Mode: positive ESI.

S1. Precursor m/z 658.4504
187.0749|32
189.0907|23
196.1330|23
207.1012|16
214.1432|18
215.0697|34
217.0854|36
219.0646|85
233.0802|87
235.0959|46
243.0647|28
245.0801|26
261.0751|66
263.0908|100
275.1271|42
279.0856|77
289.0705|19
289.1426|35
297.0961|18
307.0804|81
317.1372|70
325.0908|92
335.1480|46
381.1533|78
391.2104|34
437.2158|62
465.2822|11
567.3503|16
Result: Tentative composition C35H64NO10+. Confidence 0.67. Observed at 558 s.
Peaks:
  335.1480: C18H23O6+
  325.0908: C15H17O8+
  317.1372: C18H21O5+
  307.0804: C15H15O7+
  297.0961: C14H17O7+
  289.1426: C17H21O4+
  289.0705: C15H13O6+
  279.0856: C14H15O6+
  275.1271: C16H19O4+
  263.0908: C14H15O5+
  261.0751: C14H13O5+
  245.0801: C14H13O4+
  243.0647: C14H11O4+
  235.0959: C13H15O4+
  233.0802: C13H13O4+
  219.0646: C12H11O4+
  217.0854: C13H13O3+
  215.0697: C13H11O3+
  214.1432: C11H20NO3+
  207.1012: C12H15O3+
  196.1330: C11H18NO2+
  189.0907: C12H13O2+
  187.0749: C12H11O2+

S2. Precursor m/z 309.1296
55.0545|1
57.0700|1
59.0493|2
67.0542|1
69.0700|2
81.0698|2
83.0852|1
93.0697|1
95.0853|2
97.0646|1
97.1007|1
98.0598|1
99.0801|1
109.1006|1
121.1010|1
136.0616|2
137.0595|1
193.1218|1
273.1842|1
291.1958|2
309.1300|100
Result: Tentative composition C14H22NaO6+. Confidence 0.70. Observed at 558 s.
Peaks:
  309.1300: precursor
  193.1218: C12H17O2+
  137.0595: C8H9O2+
  121.1010: C9H13+
  109.1006: C8H13+
  99.0801: C6H11O+
  97.1007: C7H13+
  97.0646: C6H9O+
  95.0853: C7H11+
  93.0697: C7H9+
  83.0852: C6H11+
  81.0698: C6H9+
  69.0700: C5H9+
  67.0542: C5H7+
  59.0493: C3H7O+
  57.0700: C4H9+
  55.0545: C4H7+

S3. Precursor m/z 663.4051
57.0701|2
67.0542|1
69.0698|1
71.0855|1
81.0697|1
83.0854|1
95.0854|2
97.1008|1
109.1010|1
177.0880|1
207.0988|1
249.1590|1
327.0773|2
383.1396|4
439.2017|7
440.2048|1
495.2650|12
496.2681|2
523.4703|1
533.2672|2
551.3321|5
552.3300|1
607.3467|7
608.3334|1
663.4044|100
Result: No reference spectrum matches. No confident formula. Low-mass fragments fit 109.1010 C8H13+, 95.0854 C7H11+, 81.0697 C6H9+, 71.0855 C5H11+, 69.0698 C5H9+, 67.0542 C5H7+, 57.0701 C4H9+. Observed at 558 s.

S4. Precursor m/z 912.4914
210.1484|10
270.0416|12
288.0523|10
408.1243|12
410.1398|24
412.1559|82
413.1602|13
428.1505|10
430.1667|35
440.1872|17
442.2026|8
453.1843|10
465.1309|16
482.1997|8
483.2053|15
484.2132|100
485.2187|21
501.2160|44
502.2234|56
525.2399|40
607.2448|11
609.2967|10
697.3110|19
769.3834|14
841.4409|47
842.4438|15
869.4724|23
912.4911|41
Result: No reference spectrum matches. No confident formula. Observed at 559 s.

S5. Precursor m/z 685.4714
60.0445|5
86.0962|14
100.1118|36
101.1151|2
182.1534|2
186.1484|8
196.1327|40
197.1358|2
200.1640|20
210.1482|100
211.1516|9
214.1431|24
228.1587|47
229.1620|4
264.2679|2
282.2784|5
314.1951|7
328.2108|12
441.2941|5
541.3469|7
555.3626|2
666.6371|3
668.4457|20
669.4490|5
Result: Ion C35H65N4O9+, likely [M+NH4]+ of C35H61N3O9; structure open. Confidence 1.00. Observed at 559 s.
Peaks:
  668.4457: C35H62N3O9+ (NH3 lost)
  541.3469: C28H49N2O8+
  441.2941: C23H41N2O6+
  328.2108: C17H30NO5+
  314.1951: C16H28NO5+
  282.2784: C18H36NO+
  228.1587: C12H22NO3+
  214.1431: C11H20NO3+
  210.1482: C12H20NO2+
  200.1640: C11H22NO2+
  196.1327: C11H18NO2+
  186.1484: C10H20NO2+
  100.1118: C6H14N+
  86.0962: C5H12N+
  60.0445: C2H6NO+
Structure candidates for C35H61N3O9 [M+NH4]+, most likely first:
  Enniatin A1, CCC(C)C1C(=O)OC(C(C)C)C(=O)N(C)C(C(C)CC)C(=O)OC(C(C)C)C(=O)N(C)C(C(C)C)C(=O)OC(C(C)C)C(=O)N1C: 0.10
  CCC(C)C1C(=O)OC(C(C)C)C(=O)N(C)C(CC(C)C)C(=O)OC(C(C)C)C(=O)N(C)C(C(C)C)C(=O)OC(C(C)C)C(=O)N1C: 0.03
  other: 0.87

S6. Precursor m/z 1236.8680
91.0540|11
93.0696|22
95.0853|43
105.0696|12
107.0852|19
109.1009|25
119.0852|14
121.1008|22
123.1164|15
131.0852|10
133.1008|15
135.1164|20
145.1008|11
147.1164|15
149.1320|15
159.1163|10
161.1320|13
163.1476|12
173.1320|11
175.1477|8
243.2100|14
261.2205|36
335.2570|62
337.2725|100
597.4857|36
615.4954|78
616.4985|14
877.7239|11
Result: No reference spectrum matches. No confident formula. Low-mass fragments fit 173.1320 C13H17+, 163.1476 C12H19+, 161.1320 C12H17+, 159.1163 C12H15+, 149.1320 C11H17+, 147.1164 C11H15+, 145.1008 C11H13+, 135.1164 C10H15+, 133.1008 C10H13+, 131.0852 C10H11+, 123.1164 C9H15+, 121.1008 C9H13+, 119.0852 C9H11+, 109.1009 C8H13+, 107.0852 C8H11+, 105.0696 C8H9+, 95.0853 C7H11+, 93.0696 C7H9+, 91.0540 C7H7+. Observed at 561 s.

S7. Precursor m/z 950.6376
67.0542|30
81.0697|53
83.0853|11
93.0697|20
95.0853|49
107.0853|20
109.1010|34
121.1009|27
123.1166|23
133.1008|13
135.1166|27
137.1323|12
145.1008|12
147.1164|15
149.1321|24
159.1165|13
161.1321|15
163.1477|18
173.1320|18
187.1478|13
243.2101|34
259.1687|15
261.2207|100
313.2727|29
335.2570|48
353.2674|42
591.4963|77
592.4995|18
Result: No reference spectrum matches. No confident formula. Low-mass fragments fit 173.1320 C13H17+, 163.1477 C12H19+, 161.1321 C12H17+, 159.1165 C12H15+, 149.1321 C11H17+, 147.1164 C11H15+, 145.1008 C11H13+, 137.1323 C10H17+, 135.1166 C10H15+, 133.1008 C10H13+, 123.1166 C9H15+, 121.1009 C9H13+, 109.1010 C8H13+, 107.0853 C8H11+, 95.0853 C7H11+, 93.0697 C7H9+, 83.0853 C6H11+, 81.0697 C6H9+, 67.0542 C5H7+. Observed at 562 s.

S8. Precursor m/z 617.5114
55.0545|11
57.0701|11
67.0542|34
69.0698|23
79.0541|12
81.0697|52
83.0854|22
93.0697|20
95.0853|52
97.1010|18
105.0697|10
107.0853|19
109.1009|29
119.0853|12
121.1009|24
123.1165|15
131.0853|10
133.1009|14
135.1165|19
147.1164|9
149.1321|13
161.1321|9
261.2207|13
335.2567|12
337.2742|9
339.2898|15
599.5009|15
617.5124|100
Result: Tentative composition C39H69O5+. Confidence 0.70. Observed at 562 s.
Peaks:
  617.5124: precursor
  599.5009: C39H67O4+ (H2O lost)
  339.2898: C21H39O3+
  337.2742: C21H37O3+
  335.2567: C21H35O3+
  261.2207: C18H29O+
  161.1321: C12H17+
  149.1321: C11H17+
  147.1164: C11H15+
  135.1165: C10H15+
  133.1009: C10H13+
  131.0853: C10H11+
  123.1165: C9H15+
  121.1009: C9H13+
  119.0853: C9H11+
  109.1009: C8H13+
  107.0853: C8H11+
  105.0697: C8H9+
  97.1010: C7H13+
  95.0853: C7H11+
  93.0697: C7H9+
  83.0854: C6H11+
  81.0697: C6H9+
  79.0541: C6H7+
  69.0698: C5H9+
  67.0542: C5H7+
  57.0701: C4H9+
  55.0545: C4H7+

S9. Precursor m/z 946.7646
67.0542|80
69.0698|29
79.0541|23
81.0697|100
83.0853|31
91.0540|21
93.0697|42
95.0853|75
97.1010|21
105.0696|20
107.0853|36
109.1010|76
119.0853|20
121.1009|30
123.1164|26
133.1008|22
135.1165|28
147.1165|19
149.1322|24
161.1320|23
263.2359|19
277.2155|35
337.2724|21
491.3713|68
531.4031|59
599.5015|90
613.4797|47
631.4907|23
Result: Tentative composition C57H104NO9+. Observed at 562 s.
Peaks:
  631.4907: C39H67O6+
  613.4797: C39H65O5+
  599.5015: C39H67O4+
  531.4031: C33H55O5+
  491.3713: C30H51O5+
  337.2724: C21H37O3+
  277.2155: C18H29O2+
  263.2359: C18H31O+
  161.1320: C12H17+
  149.1322: C11H17+
  147.1165: C11H15+
  135.1165: C10H15+
  133.1008: C10H13+
  123.1164: C9H15+
  121.1009: C9H13+
  119.0853: C9H11+
  109.1010: C8H13+
  107.0853: C8H11+
  105.0696: C8H9+
  97.1010: C7H13+
  95.0853: C7H11+
  93.0697: C7H9+
  91.0540: C7H7+
  83.0853: C6H11+
  81.0697: C6H9+
  79.0541: C6H7+
  69.0698: C5H9+
  67.0542: C5H7+

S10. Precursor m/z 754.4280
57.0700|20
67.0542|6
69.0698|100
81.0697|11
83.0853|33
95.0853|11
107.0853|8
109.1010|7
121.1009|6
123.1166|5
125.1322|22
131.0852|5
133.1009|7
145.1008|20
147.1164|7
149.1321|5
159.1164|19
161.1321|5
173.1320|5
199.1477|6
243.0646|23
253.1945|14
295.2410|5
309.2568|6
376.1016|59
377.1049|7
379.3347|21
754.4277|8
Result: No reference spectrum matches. Formula candidates: C39H65NO11P+ (score 0.21, explains 100%). Low-mass fragments fit 173.1320 C13H17+, 161.1321 C12H17+, 159.1164 C12H15+, 147.1164 C11H15+, 145.1008 C11H13+, 133.1009 C10H13+, 131.0852 C10H11+, 125.1322 C9H17+, 123.1166 C9H15+, 121.1009 C9H13+, 109.1010 C8H13+, 107.0853 C8H11+, 95.0853 C7H11+, 83.0853 C6H11+, 81.0697 C6H9+, 69.0698 C5H9+, 67.0542 C5H7+, 57.0700 C4H9+. Observed at 563 s.

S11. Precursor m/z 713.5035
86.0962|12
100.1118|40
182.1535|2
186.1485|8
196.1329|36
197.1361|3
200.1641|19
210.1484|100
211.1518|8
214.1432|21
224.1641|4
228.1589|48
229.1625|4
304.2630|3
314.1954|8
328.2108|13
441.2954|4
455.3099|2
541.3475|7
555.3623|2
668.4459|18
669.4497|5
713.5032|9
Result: Tentative composition C37H69N4O9+. This ion alone may not settle the call. Confidence 0.58. Observed at 566 s.
Peaks:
  713.5032: precursor
  668.4459: C35H62N3O9+ (C2H7N lost)
  541.3475: C28H49N2O8+
  441.2954: C23H41N2O6+
  328.2108: C17H30NO5+
  314.1954: C16H28NO5+
  228.1589: C12H22NO3+
  224.1641: C13H22NO2+
  214.1432: C11H20NO3+
  210.1484: C12H20NO2+
  200.1641: C11H22NO2+
  196.1329: C11H18NO2+
  186.1485: C10H20NO2+
  100.1118: C6H14N+
  86.0962: C5H12N+

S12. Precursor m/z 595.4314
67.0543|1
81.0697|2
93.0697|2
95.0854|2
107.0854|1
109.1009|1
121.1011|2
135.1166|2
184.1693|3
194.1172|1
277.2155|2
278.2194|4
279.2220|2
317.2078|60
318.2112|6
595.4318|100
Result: Ion C36H60NaO5+, likely [M+Na]+ of C36H60O5; structure open. Confidence 0.82. Observed at 568 s.
Peaks:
  595.4318: precursor
  317.2078: C18H30NaO3+
  277.2155: C18H29O2+

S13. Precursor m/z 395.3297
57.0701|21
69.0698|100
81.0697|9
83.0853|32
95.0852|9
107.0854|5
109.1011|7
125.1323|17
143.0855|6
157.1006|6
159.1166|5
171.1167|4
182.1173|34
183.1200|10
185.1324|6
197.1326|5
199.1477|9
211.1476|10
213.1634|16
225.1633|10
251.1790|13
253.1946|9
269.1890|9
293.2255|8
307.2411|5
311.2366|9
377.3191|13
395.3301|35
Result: Ion C28H43O+, likely [M+H]+ of C28H42O; structure open. Likely class: Steroids and steroid derivatives. Confidence 0.76. Observed at 570 s.
Peaks:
  395.3301: precursor
  377.3191: C28H41+ (H2O lost)
  311.2366: C22H31O+ (C6H12 lost)
  307.2411: C23H31+ (C5H12O lost)
  293.2255: C22H29+
  269.1890: C19H25O+
  253.1946: C19H25+
  251.1790: C19H23+
  225.1633: C17H21+
  213.1634: C16H21+
  211.1476: C16H19+
  199.1477: C15H19+
  197.1326: C15H17+
  185.1324: C14H17+
  171.1167: C13H15+
  159.1166: C12H15+
  157.1006: C12H13+
  143.0855: C11H11+
  125.1323: C9H17+
  109.1011: C8H13+
  107.0854: C8H11+
  95.0852: C7H11+
  83.0853: C6H11+
  81.0697: C6H9+
  69.0698: C5H9+
  57.0701: C4H9+
Structure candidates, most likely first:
  CC(C)C(C)C=CC(C)C1CC=C2C3=C(CCC21C)C1(C)CCC(O)CC1=CC3 as [M+H]+: 0.34
  Cerevisterol, CC(C)C(C)C=CC(C)C1CCC2C3=CC(O)C4(O)CC(O)CCC4(C)C3CCC21C as [M+H-2H2O]+: 0.14
  other: 0.52

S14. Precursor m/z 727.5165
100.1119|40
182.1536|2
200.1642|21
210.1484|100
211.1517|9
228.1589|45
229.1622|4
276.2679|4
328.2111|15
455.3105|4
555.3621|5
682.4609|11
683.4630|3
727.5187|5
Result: Tentative composition C38H71N4O9+. Confidence 0.59. Observed at 570 s.
Peaks:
  727.5187: precursor
  682.4609: C36H64N3O9+ (C2H7N lost)
  555.3621: C29H51N2O8+
  328.2111: C17H30NO5+
  276.2679: C19H34N+
  228.1589: C12H22NO3+
  210.1484: C12H20NO2+
  200.1642: C11H22NO2+
  100.1119: C6H14N+

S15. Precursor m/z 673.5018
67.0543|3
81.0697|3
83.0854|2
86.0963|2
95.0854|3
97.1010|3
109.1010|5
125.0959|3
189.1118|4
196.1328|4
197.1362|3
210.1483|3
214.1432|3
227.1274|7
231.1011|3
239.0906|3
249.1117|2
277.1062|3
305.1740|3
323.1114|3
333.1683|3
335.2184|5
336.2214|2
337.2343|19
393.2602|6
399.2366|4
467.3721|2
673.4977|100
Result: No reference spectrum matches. No confident formula. Low-mass fragments fit 125.0959 C8H13O+, 109.1010 C8H13+, 97.1010 C7H13+, 95.0854 C7H11+, 86.0963 C5H12N+, 83.0854 C6H11+, 81.0697 C6H9+, 67.0543 C5H7+. Observed at 571 s.

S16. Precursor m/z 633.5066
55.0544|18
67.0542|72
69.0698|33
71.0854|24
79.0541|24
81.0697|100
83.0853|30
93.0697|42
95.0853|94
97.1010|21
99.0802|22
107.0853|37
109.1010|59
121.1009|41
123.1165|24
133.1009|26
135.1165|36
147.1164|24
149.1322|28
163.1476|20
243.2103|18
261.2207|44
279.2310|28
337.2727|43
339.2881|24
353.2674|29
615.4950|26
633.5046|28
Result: Tentative composition C39H69O6+. Observed at 572 s.
Peaks:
  633.5046: precursor
  615.4950: C39H67O5+ (H2O lost)
  353.2674: C21H37O4+
  339.2881: C21H39O3+
  337.2727: C21H37O3+
  279.2310: C18H31O2+
  261.2207: C18H29O+
  243.2103: C18H27+
  163.1476: C12H19+
  149.1322: C11H17+
  147.1164: C11H15+
  135.1165: C10H15+
  133.1009: C10H13+
  123.1165: C9H15+
  121.1009: C9H13+
  109.1010: C8H13+
  107.0853: C8H11+
  99.0802: C6H11O+
  97.1010: C7H13+
  95.0853: C7H11+
  93.0697: C7H9+
  83.0853: C6H11+
  81.0697: C6H9+
  79.0541: C6H7+
  71.0854: C5H11+
  69.0698: C5H9+
  67.0542: C5H7+
  55.0544: C4H7+

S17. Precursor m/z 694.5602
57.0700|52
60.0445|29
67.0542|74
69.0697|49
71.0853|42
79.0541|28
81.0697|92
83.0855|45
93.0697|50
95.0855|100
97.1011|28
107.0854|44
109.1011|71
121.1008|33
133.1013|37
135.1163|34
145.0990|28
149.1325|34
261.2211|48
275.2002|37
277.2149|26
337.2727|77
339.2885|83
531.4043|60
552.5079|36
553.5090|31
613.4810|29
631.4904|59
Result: Tentative composition C41H76NO7+. Confidence 0.62. Observed at 572 s.
Peaks:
  631.4904: C39H67O6+ (C2H9NO lost)
  613.4810: C39H65O5+ (C2H11NO2 lost)
  339.2885: C21H39O3+
  337.2727: C21H37O3+
  277.2149: C18H29O2+
  275.2002: C18H27O2+
  261.2211: C18H29O+
  149.1325: C11H17+
  135.1163: C10H15+
  133.1013: C10H13+
  121.1008: C9H13+
  109.1011: C8H13+
  107.0854: C8H11+
  97.1011: C7H13+
  95.0855: C7H11+
  93.0697: C7H9+
  83.0855: C6H11+
  81.0697: C6H9+
  79.0541: C6H7+
  71.0853: C5H11+
  69.0697: C5H9+
  67.0542: C5H7+
  57.0700: C4H9+

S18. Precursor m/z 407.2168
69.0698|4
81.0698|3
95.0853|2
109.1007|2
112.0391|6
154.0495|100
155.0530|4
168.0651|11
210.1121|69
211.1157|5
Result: Tentative composition C24H32NaO4+. This ion alone may not settle the call. Some main peaks are unassigned, so the spectrum may be mixed. Observed at 573 s.

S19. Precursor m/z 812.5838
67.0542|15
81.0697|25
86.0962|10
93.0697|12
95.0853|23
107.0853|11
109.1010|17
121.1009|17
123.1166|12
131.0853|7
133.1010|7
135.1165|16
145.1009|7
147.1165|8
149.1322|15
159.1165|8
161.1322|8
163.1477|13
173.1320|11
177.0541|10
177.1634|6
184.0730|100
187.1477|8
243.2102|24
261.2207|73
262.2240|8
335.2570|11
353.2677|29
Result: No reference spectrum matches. No confident formula. Low-mass fragments fit 173.1320 C13H17+, 163.1477 C12H19+, 161.1322 C12H17+, 159.1165 C12H15+, 149.1322 C11H17+, 147.1165 C11H15+, 145.1009 C11H13+, 135.1165 C10H15+, 133.1010 C10H13+, 131.0853 C10H11+, 123.1166 C9H15+, 121.1009 C9H13+, 109.1010 C8H13+, 107.0853 C8H11+, 95.0853 C7H11+, 93.0697 C7H9+, 86.0962 C5H12N+, 81.0697 C6H9+, 67.0542 C5H7+. Observed at 574 s.

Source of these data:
Organism or sample type: Alternaria
Acquired on: Q Exactive
Time: 3 weeks
Extract: ethyl acetate
Material: fungal culture extract
Method: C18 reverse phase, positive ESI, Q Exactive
Dataset: Chemical and Genetic Fungal Diversity
